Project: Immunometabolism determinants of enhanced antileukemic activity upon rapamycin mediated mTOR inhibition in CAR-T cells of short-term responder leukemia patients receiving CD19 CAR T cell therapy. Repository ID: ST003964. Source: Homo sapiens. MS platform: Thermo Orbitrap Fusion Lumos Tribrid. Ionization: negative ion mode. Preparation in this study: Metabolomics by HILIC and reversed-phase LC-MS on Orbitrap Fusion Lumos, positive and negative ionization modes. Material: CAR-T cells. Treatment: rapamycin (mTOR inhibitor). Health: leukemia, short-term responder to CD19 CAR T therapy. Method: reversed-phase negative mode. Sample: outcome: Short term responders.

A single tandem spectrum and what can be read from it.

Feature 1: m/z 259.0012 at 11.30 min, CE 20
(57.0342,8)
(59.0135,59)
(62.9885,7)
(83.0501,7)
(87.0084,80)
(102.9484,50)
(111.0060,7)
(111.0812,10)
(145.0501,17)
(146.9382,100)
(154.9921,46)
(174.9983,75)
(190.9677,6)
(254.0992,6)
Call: No formula scored well. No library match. The spectrum may be mixed.
